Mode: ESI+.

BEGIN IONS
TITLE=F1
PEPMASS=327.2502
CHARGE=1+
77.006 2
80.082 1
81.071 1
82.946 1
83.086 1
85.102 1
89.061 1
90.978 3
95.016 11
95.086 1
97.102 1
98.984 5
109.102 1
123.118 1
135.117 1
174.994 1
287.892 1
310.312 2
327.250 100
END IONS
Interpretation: Composition C17H36NaO4+; not identified further. Another ion of the same compound would help confirm this. Retention 5.4 min.

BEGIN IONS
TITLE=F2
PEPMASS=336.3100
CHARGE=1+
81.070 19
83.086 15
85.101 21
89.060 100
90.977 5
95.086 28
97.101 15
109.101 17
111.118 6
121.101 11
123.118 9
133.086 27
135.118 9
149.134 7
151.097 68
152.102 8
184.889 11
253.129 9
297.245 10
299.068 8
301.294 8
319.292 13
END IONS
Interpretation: [M+NH4]+ of C18H38O4; probably Triethylene Glycol Monododecyl Ether, CCCCCCCCCCCCOCCOCCOCCO or a near isomer. Estimated probability 0.77. Retention 5.5 min.
Structure candidates for C18H38O4 [M+NH4]+, most likely first: Triethylene Glycol Monododecyl Ether, CCCCCCCCCCCCOCCOCCOCCO: 0.77 | 2-[2-[2-(3-methylundecoxy)ethoxy]ethoxy]ethanol, CCCCCCCCC(C)CCOCCOCCOCCO: 0.03 | something else: 0.20
Assigned peaks: 81.070 = C6H9+ | 83.086 = C6H11+ | 85.101 = C6H13+ | 95.086 = C7H11+ | 97.101 = C7H13+ | 109.101 = C8H13+ | 121.101 = C9H13+ | 151.097 = C6H15O4+

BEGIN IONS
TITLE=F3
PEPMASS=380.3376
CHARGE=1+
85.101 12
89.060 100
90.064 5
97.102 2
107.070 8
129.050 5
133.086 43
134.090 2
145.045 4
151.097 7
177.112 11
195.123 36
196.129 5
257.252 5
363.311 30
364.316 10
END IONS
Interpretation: [M+NH4]+ of C20H42O5; probably 3,6,9,12-Tetraoxatetracosan-1-ol, CCCCCCCCCCCCOCCOCCOCCOCCO or a near isomer. Likely class: Organooxygen compounds. Estimated probability 0.81. Retention 5.5 min.
Structure candidates for C20H42O5 [M+NH4]+, most likely first: 3,6,9,12-Tetraoxatetracosan-1-ol, CCCCCCCCCCCCOCCOCCOCCOCCO: 0.81 | 2-[2-[2-[2-(3-methylundecoxy)ethoxy]ethoxy]ethoxy]ethanol, CCCCCCCCC(C)CCOCCOCCOCCOCCO: 0.06 | something else: 0.13
Assigned peaks: 85.101 = C6H13+ | 107.070 = C4H11O3+ | 151.097 = C6H15O4+ | 195.123 = C8H19O5+ | 363.311 = C20H43O5+ loss of NH3

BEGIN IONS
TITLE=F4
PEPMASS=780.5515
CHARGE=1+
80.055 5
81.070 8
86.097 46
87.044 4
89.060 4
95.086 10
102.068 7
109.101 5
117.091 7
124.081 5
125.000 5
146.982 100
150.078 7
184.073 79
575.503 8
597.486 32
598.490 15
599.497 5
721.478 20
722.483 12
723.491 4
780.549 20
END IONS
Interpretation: Ion C42H80NNaO8P+, likely [M+Na]+ of C42H80NO8P; structure open. Estimated probability 0.78. Retention 5.5 min.
Assigned peaks: 81.070 = C6H9+ | 86.097 = C5H12N+ | 87.044 = C4H7O2+ | 95.086 = C7H11+ | 109.101 = C8H13+ | 117.091 = C6H13O2+ | 146.982 = C2H5NaO4P+ | 721.478 = C39H71NaO8P+ loss of C3H9N | 722.483 = C39H72NaO8P+• | 723.491 = C39H73NaO8P+ loss of C3H7N | 780.549 = C42H80NNaO8P+ (precursor)

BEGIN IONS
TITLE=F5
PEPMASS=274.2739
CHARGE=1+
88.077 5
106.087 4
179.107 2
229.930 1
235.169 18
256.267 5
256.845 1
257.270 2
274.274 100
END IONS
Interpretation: Composition C16H36NO2+; not identified further. This scan alone may not settle the call. Retention 5.2 min.

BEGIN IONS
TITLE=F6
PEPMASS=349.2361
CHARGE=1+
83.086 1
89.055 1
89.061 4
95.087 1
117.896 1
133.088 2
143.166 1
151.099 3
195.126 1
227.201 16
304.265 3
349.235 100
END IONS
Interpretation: Tentative composition C19H34NaO4+. This scan alone may not settle the call. Estimated probability 0.63. Retention 5.4 min.
Assigned peaks: 83.086 = C6H11+ | 95.087 = C7H11+ | 227.201 = C14H27O2+ | 349.235 = C19H34NaO4+ (precursor)

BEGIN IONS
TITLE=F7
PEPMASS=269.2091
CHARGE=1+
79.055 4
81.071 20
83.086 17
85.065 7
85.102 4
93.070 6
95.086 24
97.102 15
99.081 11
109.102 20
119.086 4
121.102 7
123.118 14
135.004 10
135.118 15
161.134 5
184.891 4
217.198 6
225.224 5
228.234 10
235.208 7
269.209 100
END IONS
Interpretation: No confident match or formula. Retention 5.2 min.

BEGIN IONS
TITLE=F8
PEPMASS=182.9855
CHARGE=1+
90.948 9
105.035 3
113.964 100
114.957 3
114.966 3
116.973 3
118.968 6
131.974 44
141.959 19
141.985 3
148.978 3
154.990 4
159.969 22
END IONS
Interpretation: Likely inorganic or metal-containing ion. Estimated probability 0.80. Retention 5.3 min.

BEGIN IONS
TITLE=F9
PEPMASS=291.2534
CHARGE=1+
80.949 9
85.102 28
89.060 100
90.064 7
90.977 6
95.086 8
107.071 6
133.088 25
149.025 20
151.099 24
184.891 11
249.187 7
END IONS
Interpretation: Ion C16H35O4+, likely [M+H]+ of C16H34O4; structure open. This scan alone may not settle the call. Estimated probability 0.74. Retention 5.2 min.
Structure candidates for C16H34O4 [M+H]+, most likely first: 2-[2-(2-decoxyethoxy)ethoxy]ethanol, CCCCCCCCCCOCCOCCOCCO: 0.22 | 2-[2-[2-(6-methylnonoxy)ethoxy]ethoxy]ethanol, CCCC(C)CCCCCOCCOCCOCCO: 0.04 | 2-[2-[2-(2-methylnonoxy)ethoxy]ethoxy]ethanol, CCCCCCCC(C)COCCOCCOCCO: 0.03 | 2-[2-[2-(3-methylnonoxy)ethoxy]ethoxy]ethanol, CCCCCCC(C)CCOCCOCCOCCO: 0.03 | 2-[2-[2-(6-ethyloctoxy)ethoxy]ethoxy]ethanol, CCC(CC)CCCCCOCCOCCOCCO: 0.03 | something else: 0.65
Assigned peaks: 85.102 = C6H13+ | 95.086 = C7H11+ | 107.071 = C4H11O3+

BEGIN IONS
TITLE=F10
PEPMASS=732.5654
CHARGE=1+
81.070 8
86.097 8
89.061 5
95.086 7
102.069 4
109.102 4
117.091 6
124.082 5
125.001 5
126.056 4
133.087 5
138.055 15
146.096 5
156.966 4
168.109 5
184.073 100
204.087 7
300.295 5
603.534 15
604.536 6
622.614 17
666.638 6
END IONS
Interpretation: Unassigned. Retention 5.2 min.

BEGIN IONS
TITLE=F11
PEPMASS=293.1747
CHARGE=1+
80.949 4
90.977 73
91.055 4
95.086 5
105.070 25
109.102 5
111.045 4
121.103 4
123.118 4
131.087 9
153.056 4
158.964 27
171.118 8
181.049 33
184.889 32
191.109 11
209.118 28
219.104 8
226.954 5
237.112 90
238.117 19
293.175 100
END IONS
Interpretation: Tentative composition C17H25O4+. This scan alone may not settle the call. Estimated probability 0.81. Retention 5.3 min.
Assigned peaks: 91.055 = C7H7+ | 95.086 = C7H11+ | 105.070 = C8H9+ | 109.102 = C8H13+ | 111.045 = C6H7O2+ | 123.118 = C9H15+ | 181.049 = C9H9O4+ | 209.118 = C12H17O3+ loss of C5H8O | 237.112 = C13H17O4+ loss of C4H8 | 293.175 = C17H25O4+ (precursor)

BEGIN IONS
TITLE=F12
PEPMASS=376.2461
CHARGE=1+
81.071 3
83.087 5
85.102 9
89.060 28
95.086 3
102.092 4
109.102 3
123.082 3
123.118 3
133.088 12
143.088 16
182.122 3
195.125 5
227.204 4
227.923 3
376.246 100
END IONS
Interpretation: Ion C20H35NNaO4+, likely [M+Na]+ of C20H35NO4; structure open. Estimated probability 0.76. Retention 5.5 min.
Assigned peaks: 81.071 = C6H9+ | 83.087 = C6H11+ | 85.102 = C6H13+ | 95.086 = C7H11+ | 102.092 = C5H12NO+ | 109.102 = C8H13+ | 123.118 = C9H15+ | 195.125 = C11H17NO2+• | 376.246 = C20H35NNaO4+ (precursor)

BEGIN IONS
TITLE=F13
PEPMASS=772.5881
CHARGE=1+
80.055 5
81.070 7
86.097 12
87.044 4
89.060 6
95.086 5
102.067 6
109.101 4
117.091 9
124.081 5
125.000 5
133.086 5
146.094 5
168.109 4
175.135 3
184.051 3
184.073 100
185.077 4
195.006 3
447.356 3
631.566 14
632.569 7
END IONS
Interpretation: Tentative composition C43H83NO8P+. This scan alone may not settle the call. Estimated probability 0.84. Retention 5.4 min.
Assigned peaks: 81.070 = C6H9+ | 86.097 = C5H12N+ | 95.086 = C7H11+ | 117.091 = C6H13O2+ | 125.000 = C2H6O4P+ | 184.073 = C5H15NO4P+ | 631.566 = C41H75O4+

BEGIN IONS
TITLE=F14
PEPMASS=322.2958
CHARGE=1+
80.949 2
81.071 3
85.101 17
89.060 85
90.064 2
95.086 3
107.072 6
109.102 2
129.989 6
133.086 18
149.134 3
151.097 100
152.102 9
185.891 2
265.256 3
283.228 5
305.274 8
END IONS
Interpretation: Tentatively 2-[2-(2-undecoxyethoxy)ethoxy]ethanol, CCCCCCCCCCCOCCOCCOCCO or a related isomer (C17H36O4, [M+NH4]+). Estimated probability 0.68. Retention 5.4 min.
Structure candidates for C17H36O4 [M+NH4]+, most likely first: 2-[2-(2-undecoxyethoxy)ethoxy]ethanol, CCCCCCCCCCCOCCOCCOCCO: 0.68 | 2-[2-[2-(9-methyldecoxy)ethoxy]ethoxy]ethanol, CC(C)CCCCCCCCOCCOCCOCCO: 0.07 | something else: 0.25
Assigned peaks: 85.101 = C6H13+ | 151.097 = C6H15O4+

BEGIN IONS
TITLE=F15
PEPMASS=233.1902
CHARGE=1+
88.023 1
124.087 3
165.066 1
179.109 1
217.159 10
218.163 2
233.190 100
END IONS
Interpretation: Tentative composition C16H25O+. Estimated probability 0.52. Retention 5.4 min.
Structure candidates for C16H24O [M+H]+, most likely first: 1-(3,5-ditert-butylphenyl)ethanone, CC(=O)c1cc(C(C)(C)C)cc(C(C)(C)C)c1: 0.17 | something else: 0.83
Assigned peaks: 217.159 = C15H21O+ loss of CH4 | 233.190 = C16H25O+ (precursor)

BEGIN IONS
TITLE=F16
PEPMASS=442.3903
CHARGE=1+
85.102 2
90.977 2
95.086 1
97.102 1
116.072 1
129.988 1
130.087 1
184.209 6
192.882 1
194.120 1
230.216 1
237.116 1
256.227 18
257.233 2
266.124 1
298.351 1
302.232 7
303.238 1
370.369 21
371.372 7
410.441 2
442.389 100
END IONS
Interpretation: Tentative composition C26H52NO4+. Estimated probability 0.66. Retention 5.5 min.
Assigned peaks: 85.102 = C6H13+ | 95.086 = C7H11+ | 97.102 = C7H13+ | 130.087 = C6H12NO2+ | 256.227 = C15H30NO2+ | 302.232 = C16H32NO4+ | 370.369 = C23H48NO2+ loss of C3H4O2 | 442.389 = C26H52NO4+ (precursor)

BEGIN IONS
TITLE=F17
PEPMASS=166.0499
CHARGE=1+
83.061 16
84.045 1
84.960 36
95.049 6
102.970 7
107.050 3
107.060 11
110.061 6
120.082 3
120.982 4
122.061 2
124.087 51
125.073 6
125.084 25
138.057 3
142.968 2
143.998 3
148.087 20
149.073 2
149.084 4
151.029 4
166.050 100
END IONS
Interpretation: Composition C8H8NO3+; not identified further. This scan alone may not settle the call. Much of the strong signal is not assigned to this ion. Retention 5.3 min.

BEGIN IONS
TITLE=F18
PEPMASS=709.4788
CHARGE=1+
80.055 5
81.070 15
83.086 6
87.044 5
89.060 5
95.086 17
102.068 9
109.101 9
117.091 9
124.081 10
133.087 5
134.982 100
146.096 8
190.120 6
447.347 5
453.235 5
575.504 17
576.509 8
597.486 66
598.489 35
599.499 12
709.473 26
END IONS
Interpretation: Tentatively CCCCCC=CCC=CCCCCCCCCCC(=O)OC(COC(=O)CCCCCCCCCCCCC)COP(=O)(O)OC or a related isomer (C38H71O8P, [M+Na]+). Likely class: Glycerophospholipids. Estimated probability 0.52. Retention 5.3 min.
Structure candidates for C38H71O8P [M+Na]+, most likely first: CCCCCC=CCC=CCCCCCCCC(=O)OC(COC(=O)CCCCCCCCCCCCCCC)COP(=O)(O)OC: 0.21 | CCCC=CCC=CCCCCCCCC(=O)OC(COC(=O)CCCCCCCCCCCCCCCCC)COP(=O)(O)OC: 0.04 | CCCCCC=CCC=CCCCCCCCCCC(=O)OC(COC(=O)CCCCCCCCCCCCC)COP(=O)(O)OC: 0.03 | CCCCCCC=CCC=CCCCCCCCC(=O)OC(COC(=O)CCCCCCCCCCCCCC)COP(=O)(O)OC: 0.03 | something else: 0.69
Assigned peaks: 81.070 = C6H9+ | 83.086 = C6H11+ | 87.044 = C4H7O2+ | 95.086 = C7H11+ | 109.101 = C8H13+ | 117.091 = C6H13O2+ | 134.982 = CH5NaO4P+ | 453.235 = C22H39NaO6P+ | 599.499 = C37H68NaO4+ | 709.473 = C38H71NaO8P+ (precursor)

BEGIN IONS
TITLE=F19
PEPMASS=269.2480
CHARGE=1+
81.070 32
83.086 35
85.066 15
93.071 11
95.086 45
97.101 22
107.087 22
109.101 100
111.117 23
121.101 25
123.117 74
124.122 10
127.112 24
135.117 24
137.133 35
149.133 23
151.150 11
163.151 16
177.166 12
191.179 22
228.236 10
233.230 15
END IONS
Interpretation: Ion C17H33O2+, likely [M+H]+ of C17H32O2; structure open. Estimated probability 0.83. Retention 5.3 min.
Assigned peaks: 81.070 = C6H9+ | 83.086 = C6H11+ | 85.066 = C5H9O+ | 93.071 = C7H9+ | 95.086 = C7H11+ | 97.101 = C7H13+ | 109.101 = C8H13+ | 111.117 = C8H15+ | 121.101 = C9H13+ | 123.117 = C9H15+ | 127.112 = C8H15O+ | 135.117 = C10H15+ | 137.133 = C10H17+ | 191.179 = C14H23+ loss of C3H10O2

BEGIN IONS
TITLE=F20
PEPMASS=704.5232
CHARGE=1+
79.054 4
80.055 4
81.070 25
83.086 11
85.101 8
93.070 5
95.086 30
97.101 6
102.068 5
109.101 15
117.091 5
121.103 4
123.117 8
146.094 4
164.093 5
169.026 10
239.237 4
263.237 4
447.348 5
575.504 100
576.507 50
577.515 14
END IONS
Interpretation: Ion C38H75NO8P+, likely [M+NH4]+ of C38H71O8P; structure open. Estimated probability 0.96. Retention 5.4 min.
Structure candidates for C38H71O8P [M+NH4]+, most likely first: CCCCCC=CCC=CCCCCCCCC(=O)OC(COC(=O)CCCCCCCCCCCCCCC)COP(=O)(O)OC: 0.30 | CCCCCC=CCC=CCCCCCCCC(=O)OCC(COP(=O)(O)OC)OC(=O)CCCCCCCCCCCCCCC (in silico): 0.04 | something else: 0.66
Assigned peaks: 81.070 = C6H9+ | 83.086 = C6H11+ | 85.101 = C6H13+ | 93.070 = C7H9+ | 95.086 = C7H11+ | 97.101 = C7H13+ | 109.101 = C8H13+ | 117.091 = C6H13O2+ | 123.117 = C9H15+ | 169.026 = C4H10O5P+ | 575.504 = C37H67O4+

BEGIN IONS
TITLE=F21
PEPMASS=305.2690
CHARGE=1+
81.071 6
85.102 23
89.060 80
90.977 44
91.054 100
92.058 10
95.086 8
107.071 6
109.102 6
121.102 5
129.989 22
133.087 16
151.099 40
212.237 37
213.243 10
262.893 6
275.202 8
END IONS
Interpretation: Tentatively 2-[2-(2-undecoxyethoxy)ethoxy]ethanol, CCCCCCCCCCCOCCOCCOCCO or a related isomer (C17H36O4, [M+H]+). Estimated probability 0.61. Retention 5.4 min.
Structure candidates for C17H36O4 [M+H]+, most likely first: 2-[2-(2-undecoxyethoxy)ethoxy]ethanol, CCCCCCCCCCCOCCOCCOCCO: 0.61 | something else: 0.39
Assigned peaks: 81.071 = C6H9+ | 85.102 = C6H13+ | 91.054 = C7H7+ | 95.086 = C7H11+ | 107.071 = C4H11O3+

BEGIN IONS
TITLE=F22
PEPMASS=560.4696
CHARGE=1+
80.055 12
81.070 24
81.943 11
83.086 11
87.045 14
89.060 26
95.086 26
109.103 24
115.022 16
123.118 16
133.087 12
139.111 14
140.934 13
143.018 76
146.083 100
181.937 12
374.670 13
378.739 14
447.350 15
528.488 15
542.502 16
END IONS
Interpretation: Tentative composition C32H66NO4S+. This scan alone may not settle the call. Retention 5.4 min.

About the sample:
Source: Zea mays
MS platform: Q-Exactive
Preparation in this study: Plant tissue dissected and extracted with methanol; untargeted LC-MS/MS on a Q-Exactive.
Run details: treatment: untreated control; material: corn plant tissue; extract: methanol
Data set: Corn-Bacillus Interaction V
MassIVE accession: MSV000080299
